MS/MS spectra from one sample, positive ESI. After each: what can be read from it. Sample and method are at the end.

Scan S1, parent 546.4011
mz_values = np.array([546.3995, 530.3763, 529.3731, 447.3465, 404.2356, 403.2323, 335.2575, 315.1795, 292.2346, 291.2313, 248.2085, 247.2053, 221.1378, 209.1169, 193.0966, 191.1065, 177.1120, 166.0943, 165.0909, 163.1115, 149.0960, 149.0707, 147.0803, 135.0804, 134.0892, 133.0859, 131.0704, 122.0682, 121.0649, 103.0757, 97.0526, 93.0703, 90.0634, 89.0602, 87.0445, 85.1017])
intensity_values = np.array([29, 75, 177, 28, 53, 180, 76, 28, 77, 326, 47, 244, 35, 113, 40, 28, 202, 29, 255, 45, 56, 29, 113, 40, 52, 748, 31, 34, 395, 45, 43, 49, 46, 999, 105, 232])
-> Tentatively CCCCCCCCCc1ccc(OCCOCCOCCOCCOCCOCCOCCO)cc1 or a related isomer (C29H52O8, [M+NH4]+). Likely class: Benzene and substituted derivatives. (p = 0.52). tR 405 s.
Assigned peaks: m/z 85.1017 C6H13+; m/z 87.0445 C4H7O2+; m/z 93.0703 C7H9+; m/z 103.0757 C5H11O2+; m/z 121.0649 C8H9O+; m/z 135.0804 C9H11O+; m/z 147.0803 C10H11O+; m/z 149.0960 C10H13O+; m/z 163.1115 C11H15O+; m/z 165.0909 C10H13O2+; m/z 209.1169 C12H17O3+; m/z 247.2053 C17H27O+; m/z 291.2313 C19H31O2+; m/z 403.2323 C20H35O8+; m/z 529.3731 C29H53O8+; m/z 546.3995 precursor
Ranked candidates for C29H52O8 [M+NH4]+: CCCCCCCCCc1ccc(OCCOCCOCCOCCOCCOCCOCCO)cc1: 22%; CCCCCCC(C)(C)c1ccc(OCCOCCOCCOCCOCCOCCOCCO)cc1: 18%; something else: 60%

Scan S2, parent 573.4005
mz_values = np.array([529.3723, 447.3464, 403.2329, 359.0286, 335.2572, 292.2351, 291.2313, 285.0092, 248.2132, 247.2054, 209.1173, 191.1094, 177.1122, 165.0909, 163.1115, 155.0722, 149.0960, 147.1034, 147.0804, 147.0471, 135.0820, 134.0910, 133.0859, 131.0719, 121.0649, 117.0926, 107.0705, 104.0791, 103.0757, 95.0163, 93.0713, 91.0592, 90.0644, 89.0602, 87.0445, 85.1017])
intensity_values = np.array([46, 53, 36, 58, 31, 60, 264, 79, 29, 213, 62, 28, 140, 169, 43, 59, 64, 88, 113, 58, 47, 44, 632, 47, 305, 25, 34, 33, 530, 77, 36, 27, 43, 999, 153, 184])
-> Tentatively CCCCCCCCCc1ccc(OCCOCCOCCOCCOCCOCCOCCOCCO)cc1 or a related isomer (C31H56O9, [M+H]+). Likely class: Phenol ethers. (p = 0.52). tR 405 s.
Assigned peaks: m/z 85.1017 C6H13+; m/z 87.0445 C4H7O2+; m/z 103.0757 C5H11O2+; m/z 121.0649 C8H9O+; m/z 131.0719 C6H11O3+; m/z 135.0820 C9H11O+; m/z 147.0804 C10H11O+; m/z 147.1034 C7H15O3+; m/z 149.0960 C10H13O+; m/z 163.1115 C11H15O+; m/z 165.0909 C10H13O2+; m/z 209.1173 C12H17O3+; m/z 247.2054 C17H27O+; m/z 291.2313 C19H31O2+; m/z 447.3464 C28H47O4+; m/z 529.3723 C29H53O8+
Ranked candidates for C31H56O9 [M+H]+: CCCCCCCCCc1ccc(OCCOCCOCCOCCOCCOCCOCCOCCO)cc1: 25%; CCCCCCC(C)(C)c1ccc(OCCOCCOCCOCCOCCOCCOCCOCCO)cc1: 6%; CCC(C)CCC(CC)c1ccc(OCCOCCOCCOCCOCCOCCOCCOCCO)cc1: 3%; something else: 66%

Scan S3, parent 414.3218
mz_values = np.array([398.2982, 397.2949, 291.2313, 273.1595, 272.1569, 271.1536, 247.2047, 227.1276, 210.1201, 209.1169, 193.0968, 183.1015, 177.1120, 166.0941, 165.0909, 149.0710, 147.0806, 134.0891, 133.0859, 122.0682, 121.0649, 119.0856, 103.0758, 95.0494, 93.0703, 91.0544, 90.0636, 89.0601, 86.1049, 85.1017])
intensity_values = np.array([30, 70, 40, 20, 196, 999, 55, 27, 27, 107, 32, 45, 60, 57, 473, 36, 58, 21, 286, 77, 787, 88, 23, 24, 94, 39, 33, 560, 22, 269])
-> C23H44NO5+; most likely C23H40O5 as [M+NH4]+. No structure assigned. (p = 0.99). tR 406 s.
Assigned peaks: m/z 85.1017 C6H13+; m/z 93.0703 C7H9+; m/z 119.0856 C9H11+; m/z 121.0649 C8H9O+; m/z 147.0806 C10H11O+; m/z 165.0909 C10H13O2+; m/z 183.1015 C10H15O3+; m/z 209.1169 C12H17O3+; m/z 271.1536 C14H23O5+; m/z 397.2949 C23H41O5+
Ranked candidates for C23H40O5 [M+NH4]+: CCCCCCC(C)(C)c1ccc(OCCOCCOCCOCCO)cc1: 30%; something else: 70%

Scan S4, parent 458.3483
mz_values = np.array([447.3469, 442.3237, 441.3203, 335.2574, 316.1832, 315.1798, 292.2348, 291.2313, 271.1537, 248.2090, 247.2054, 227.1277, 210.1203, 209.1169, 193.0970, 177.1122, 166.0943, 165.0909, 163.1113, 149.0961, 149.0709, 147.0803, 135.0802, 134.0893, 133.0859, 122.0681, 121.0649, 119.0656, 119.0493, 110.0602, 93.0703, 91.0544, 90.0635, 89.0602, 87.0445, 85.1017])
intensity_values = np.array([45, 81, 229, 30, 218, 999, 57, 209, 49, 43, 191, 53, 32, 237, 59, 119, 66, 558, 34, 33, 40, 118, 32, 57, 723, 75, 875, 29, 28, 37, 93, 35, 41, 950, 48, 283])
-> Tentatively CCCCCCCCCc1ccc(OCCOCCOCCOCCOCCO)cc1 or a related isomer (C25H44O6, [M+NH4]+). Likely class: Benzene and substituted derivatives. (p = 0.51). tR 406 s.
Assigned peaks: m/z 85.1017 C6H13+; m/z 87.0445 C4H7O2+; m/z 93.0703 C7H9+; m/z 121.0649 C8H9O+; m/z 147.0803 C10H11O+; m/z 165.0909 C10H13O2+; m/z 209.1169 C12H17O3+; m/z 227.1277 C12H19O4+; m/z 247.2054 C17H27O+; m/z 271.1537 C14H23O5+; m/z 315.1798 C16H27O6+; m/z 441.3203 C25H45O6+
Ranked candidates for C25H44O6 [M+NH4]+: CCCCCCC(C)(C)c1ccc(OCCOCCOCCOCCOCCO)cc1: 28%; CCCCCCCCCc1ccc(OCCOCCOCCOCCOCCO)cc1: 14%; something else: 58%

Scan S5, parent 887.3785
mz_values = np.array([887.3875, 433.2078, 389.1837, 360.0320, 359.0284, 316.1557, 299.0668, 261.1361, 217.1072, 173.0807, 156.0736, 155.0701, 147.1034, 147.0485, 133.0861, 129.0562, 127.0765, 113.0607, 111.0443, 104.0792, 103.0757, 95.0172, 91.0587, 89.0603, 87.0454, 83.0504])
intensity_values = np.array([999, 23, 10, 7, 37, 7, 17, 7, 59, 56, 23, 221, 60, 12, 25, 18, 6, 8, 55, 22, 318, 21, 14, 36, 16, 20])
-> Small ions: 89.0603 C4H9O2+, 87.0454 C4H7O2+, 83.0504 C5H7O+. No confident formula. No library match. tR 412 s.

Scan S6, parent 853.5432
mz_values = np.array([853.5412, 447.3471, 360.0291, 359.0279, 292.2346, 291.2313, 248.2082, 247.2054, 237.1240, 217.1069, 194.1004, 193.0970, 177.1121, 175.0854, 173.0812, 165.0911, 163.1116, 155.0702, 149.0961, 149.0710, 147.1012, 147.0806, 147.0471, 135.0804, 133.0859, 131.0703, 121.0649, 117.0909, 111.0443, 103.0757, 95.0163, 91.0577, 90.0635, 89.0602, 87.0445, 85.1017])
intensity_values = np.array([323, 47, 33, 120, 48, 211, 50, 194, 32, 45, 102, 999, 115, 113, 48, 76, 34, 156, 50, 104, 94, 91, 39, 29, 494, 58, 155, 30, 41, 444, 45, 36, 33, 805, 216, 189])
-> Small ions: 89.0602 C4H9O2+, 87.0445 C4H7O2+, 85.1017 C6H13+. Possible markers: 89.0602 (polyethylene glycol unit). No confident formula. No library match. tR 415 s.

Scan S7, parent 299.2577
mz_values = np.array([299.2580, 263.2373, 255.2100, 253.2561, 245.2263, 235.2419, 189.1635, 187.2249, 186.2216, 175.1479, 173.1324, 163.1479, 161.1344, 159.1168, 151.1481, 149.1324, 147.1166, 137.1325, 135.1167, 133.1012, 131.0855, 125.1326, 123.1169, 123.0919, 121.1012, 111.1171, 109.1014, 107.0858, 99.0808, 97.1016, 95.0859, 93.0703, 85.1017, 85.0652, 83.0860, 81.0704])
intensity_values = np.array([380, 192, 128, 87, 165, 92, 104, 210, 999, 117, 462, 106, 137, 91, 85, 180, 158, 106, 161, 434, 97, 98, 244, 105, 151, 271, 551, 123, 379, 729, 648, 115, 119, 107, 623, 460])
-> C18H35O3+; most likely C18H34O3 as [M+H]+. No structure assigned. (p = 0.77). tR 417 s.
Assigned peaks: m/z 81.0704 C6H9+; m/z 83.0860 C6H11+; m/z 85.0652 C5H9O+; m/z 85.1017 C6H13+; m/z 93.0703 C7H9+; m/z 95.0859 C7H11+; m/z 97.1016 C7H13+; m/z 99.0808 C6H11O+; m/z 107.0858 C8H11+; m/z 109.1014 C8H13+; m/z 111.1171 C8H15+; m/z 121.1012 C9H13+; m/z 123.1169 C9H15+; m/z 125.1326 C9H17+; m/z 131.0855 C10H11+; m/z 133.1012 C10H13+; m/z 135.1167 C10H15+; m/z 137.1325 C10H17+; m/z 147.1166 C11H15+; m/z 149.1324 C11H17+; m/z 151.1481 C11H19+; m/z 159.1168 C12H15+; m/z 161.1344 C12H17+; m/z 163.1479 C12H19+; m/z 235.2419 C17H31+; m/z 245.2263 C18H29+; m/z 263.2373 C18H31O+; m/z 299.2580 precursor
Ranked candidates for C18H34O3 [M+H]+: FA 18:1+1O, CCCCCCCCC1OC1CCCCCCCC(=O)O: 10%; something else: 90%

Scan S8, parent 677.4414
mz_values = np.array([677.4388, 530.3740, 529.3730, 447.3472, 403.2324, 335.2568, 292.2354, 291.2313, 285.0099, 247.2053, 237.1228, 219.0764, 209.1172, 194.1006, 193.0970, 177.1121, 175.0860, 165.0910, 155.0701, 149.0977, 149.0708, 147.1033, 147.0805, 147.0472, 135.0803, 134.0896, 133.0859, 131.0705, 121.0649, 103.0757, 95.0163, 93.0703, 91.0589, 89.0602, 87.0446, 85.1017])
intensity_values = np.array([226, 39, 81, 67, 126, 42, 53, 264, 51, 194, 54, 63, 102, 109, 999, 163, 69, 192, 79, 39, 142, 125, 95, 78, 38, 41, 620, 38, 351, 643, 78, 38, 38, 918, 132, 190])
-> Small ions: 89.0602 C4H9O2+, 87.0446 C4H7O2+, 85.1017 C6H13+. Possible markers: 89.0602 (polyethylene glycol unit). No confident formula. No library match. tR 423 s.

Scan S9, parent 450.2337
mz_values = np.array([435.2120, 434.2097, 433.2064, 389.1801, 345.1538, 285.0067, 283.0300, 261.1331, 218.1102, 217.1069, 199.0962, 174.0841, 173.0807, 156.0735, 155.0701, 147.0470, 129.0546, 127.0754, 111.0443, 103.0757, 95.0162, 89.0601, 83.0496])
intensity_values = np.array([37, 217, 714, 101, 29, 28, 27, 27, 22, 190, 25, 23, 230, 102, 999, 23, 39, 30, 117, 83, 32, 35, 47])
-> Likely 1,4,7,14,17,20-hexaoxacyclohexacosane-8,13,21,26-tetrone, O=C1CCCCC(=O)OCCOCCOC(=O)CCCCC(=O)OCCOCCO1 (C20H32O10, [M+NH4]+). Likely class: Carboxylic acids and derivatives. (p = 0.74). tR 427 s.
Assigned peaks: m/z 83.0496 C5H7O+; m/z 103.0757 C5H11O2+; m/z 111.0443 C6H7O2+; m/z 217.1069 C10H17O5+; m/z 389.1801 C18H29O9+; m/z 433.2064 C20H33O10+
Ranked candidates for C20H32O10 [M+NH4]+: 1,4,7,14,17,20-hexaoxacyclohexacosane-8,13,21,26-tetrone, O=C1CCCCC(=O)OCCOCCOC(=O)CCCCC(=O)OCCOCCO1: 74%; something else: 26%

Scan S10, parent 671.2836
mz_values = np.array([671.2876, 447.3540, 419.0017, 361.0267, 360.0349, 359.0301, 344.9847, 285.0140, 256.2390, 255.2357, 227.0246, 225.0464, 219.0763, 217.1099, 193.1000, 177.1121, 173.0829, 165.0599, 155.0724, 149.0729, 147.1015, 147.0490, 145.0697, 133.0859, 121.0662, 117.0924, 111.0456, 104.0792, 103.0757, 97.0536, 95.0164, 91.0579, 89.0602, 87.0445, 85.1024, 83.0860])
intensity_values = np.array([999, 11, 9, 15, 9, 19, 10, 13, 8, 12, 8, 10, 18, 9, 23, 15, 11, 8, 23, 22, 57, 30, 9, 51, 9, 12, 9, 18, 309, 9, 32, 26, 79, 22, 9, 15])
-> Small ions: 89.0602 C4H9O2+, 87.0445 C4H7O2+. Possible markers: 89.0602 (polyethylene glycol unit). No confident formula. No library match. tR 436 s.

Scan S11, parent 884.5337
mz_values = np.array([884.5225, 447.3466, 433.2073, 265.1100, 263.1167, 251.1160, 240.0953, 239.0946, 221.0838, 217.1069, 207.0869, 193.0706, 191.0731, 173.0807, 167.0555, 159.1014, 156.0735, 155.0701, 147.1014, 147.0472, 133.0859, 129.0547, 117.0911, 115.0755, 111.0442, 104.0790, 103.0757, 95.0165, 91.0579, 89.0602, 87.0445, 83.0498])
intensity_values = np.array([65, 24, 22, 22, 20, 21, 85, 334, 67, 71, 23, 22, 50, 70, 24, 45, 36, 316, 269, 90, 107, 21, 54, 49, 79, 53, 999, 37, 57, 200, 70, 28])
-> Small ions: 89.0602 C4H9O2+, 87.0445 C4H7O2+. Possible markers: 89.0602 (polyethylene glycol unit). No confident formula. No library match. tR 443 s.

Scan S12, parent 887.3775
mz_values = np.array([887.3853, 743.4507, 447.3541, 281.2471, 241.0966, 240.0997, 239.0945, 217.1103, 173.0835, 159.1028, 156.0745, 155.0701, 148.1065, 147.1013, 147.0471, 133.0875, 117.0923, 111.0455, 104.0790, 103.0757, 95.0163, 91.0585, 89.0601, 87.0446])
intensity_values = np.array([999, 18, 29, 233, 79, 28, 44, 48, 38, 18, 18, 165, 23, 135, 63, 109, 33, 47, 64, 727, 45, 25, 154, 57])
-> Small ions: 111.0455 C6H7O2+, 89.0601 C4H9O2+, 87.0446 C4H7O2+. Possible markers: 89.0601 (polyethylene glycol unit). No confident formula. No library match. tR 444 s.

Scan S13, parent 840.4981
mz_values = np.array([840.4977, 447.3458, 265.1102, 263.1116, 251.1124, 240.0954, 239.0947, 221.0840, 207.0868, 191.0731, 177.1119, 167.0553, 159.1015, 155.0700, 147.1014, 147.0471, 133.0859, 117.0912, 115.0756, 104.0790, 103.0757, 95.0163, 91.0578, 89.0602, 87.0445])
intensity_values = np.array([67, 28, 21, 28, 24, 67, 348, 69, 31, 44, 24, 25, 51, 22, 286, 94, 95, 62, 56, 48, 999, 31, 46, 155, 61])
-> Small ions: 89.0602 C4H9O2+, 87.0445 C4H7O2+. Possible markers: 89.0602 (polyethylene glycol unit). No confident formula. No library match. tR 445 s.

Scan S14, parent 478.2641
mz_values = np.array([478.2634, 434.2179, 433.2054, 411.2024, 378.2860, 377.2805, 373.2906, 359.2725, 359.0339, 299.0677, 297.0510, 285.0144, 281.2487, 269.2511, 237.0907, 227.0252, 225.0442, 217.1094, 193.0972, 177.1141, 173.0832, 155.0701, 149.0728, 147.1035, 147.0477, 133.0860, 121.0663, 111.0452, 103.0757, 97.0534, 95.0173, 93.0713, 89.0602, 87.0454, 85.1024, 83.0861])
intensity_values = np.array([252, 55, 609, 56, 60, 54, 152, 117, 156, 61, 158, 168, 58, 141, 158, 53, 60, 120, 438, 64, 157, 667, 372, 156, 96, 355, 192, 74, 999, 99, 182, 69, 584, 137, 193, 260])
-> Mass differences fit C2H7N to 433.2054. Small ions: 93.0713 C7H9+, 89.0602 C4H9O2+, 87.0454 C4H7O2+, 85.1024 C6H13+, 83.0861 C6H11+. Possible markers: 89.0602 (polyethylene glycol unit). No confident formula. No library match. tR 445 s.

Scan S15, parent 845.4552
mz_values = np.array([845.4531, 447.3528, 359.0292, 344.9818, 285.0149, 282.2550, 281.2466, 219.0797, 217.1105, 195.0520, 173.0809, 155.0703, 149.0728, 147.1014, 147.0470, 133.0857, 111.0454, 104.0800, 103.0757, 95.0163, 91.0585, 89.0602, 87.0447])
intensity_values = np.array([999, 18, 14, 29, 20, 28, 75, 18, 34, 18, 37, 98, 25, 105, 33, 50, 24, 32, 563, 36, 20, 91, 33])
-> Small ions: 89.0602 C4H9O2+, 87.0447 C4H7O2+. Possible markers: 89.0602 (polyethylene glycol unit). No confident formula. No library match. tR 448 s.

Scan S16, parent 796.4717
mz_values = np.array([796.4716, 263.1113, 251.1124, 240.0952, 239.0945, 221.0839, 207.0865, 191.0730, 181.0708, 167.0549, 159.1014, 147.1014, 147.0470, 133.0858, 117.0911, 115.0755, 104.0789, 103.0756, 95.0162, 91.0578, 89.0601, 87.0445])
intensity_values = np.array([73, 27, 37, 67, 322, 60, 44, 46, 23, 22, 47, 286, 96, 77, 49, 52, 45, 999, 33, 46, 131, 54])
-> Small ions: 89.0601 C4H9O2+, 87.0445 C4H7O2+. No confident formula. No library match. tR 448 s.

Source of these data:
Organism: Homo sapiens
Instrument: Q Exactive
Study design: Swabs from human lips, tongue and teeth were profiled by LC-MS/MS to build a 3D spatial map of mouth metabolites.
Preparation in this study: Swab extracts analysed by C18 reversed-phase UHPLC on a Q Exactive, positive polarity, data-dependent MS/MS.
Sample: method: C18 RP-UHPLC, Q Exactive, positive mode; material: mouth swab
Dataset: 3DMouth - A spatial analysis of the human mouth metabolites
Tags: Human, Swab, Mouth, Teeth
